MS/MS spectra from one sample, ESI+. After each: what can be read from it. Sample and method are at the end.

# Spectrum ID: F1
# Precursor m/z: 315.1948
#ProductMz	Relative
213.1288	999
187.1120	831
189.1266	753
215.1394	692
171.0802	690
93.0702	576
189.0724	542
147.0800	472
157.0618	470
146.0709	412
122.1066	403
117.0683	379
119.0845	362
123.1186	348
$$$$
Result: The ion is C20H27O3+. It comes off at 6.4 min.

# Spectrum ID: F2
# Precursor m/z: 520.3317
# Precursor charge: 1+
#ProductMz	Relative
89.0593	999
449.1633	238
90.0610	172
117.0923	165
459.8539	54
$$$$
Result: Tentatively undecaethylene glycol, OCCOCCOCCOCCOCCOCCOCCOCCOCCOCCOCCO (C22H46O12, [M+NH4]+). Estimated probability 0.65. It comes off at 6.4 min.
Fragment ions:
  89.0593 C4H9O2+
Chance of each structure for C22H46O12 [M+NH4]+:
  0.65 undecaethylene glycol, OCCOCCOCCOCCOCCOCCOCCOCCOCCOCCOCCO
  0.04 CCOC(O)COCCOCCOCCOCCOCCOCCOCCOCCOCCO
  0.31 not listed

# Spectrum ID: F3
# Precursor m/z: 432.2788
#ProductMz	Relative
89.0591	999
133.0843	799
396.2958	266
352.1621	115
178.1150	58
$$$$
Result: Ion formula probably C18H42NO10+. A better scan would help confirm this. Much of the strong signal is not assigned to this ion. It comes off at 6.4 min.

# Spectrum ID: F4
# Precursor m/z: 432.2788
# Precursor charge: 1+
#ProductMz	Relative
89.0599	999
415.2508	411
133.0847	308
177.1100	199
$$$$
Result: Losses from the precursor: NH3 to 415.2508. Low-mass fragments fit 89.0599 C4H9O2+. It comes off at 6.4 min.

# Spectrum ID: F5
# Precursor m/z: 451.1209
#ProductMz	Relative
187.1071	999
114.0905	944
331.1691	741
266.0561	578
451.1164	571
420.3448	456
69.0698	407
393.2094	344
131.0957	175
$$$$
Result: Low-mass fragments fit 69.0698 C5H9+. Ranked ion formulas (unconfirmed): C17H27N2O8S2+ (score 0.12, explains 72%). It comes off at 6.4 min.

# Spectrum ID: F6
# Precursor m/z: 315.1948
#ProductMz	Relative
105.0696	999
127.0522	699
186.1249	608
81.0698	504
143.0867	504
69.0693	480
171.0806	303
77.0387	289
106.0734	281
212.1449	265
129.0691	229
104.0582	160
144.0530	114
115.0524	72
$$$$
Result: Ion formula probably C20H27O3+. Estimated probability 0.75. It comes off at 6.4 min.
Fragment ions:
  171.0806 C12H11O+
  129.0691 C10H9+
  105.0696 C8H9+
  81.0698 C6H9+
  77.0387 C6H5+
  69.0693 C5H9+

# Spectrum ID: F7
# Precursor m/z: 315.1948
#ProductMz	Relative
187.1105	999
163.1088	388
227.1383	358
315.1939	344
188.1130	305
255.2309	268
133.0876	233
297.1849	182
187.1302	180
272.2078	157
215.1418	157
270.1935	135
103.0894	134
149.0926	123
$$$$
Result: Ion C20H27O3+, likely [M+H]+ of C20H26O3; structure open. Much of the strong signal is not assigned to this ion. It comes off at 6.4 min.

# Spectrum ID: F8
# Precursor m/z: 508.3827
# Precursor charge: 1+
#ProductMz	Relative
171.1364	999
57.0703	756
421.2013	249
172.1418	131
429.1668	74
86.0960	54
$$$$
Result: Ion formula probably C26H54NO8+. A better scan would help confirm this. It comes off at 6.4 min.

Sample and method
Acquired on: 6545 Q-TOF LC/MS
Method: Agilent 6545 Q-TOF LC/MS
Run type: blank
Study: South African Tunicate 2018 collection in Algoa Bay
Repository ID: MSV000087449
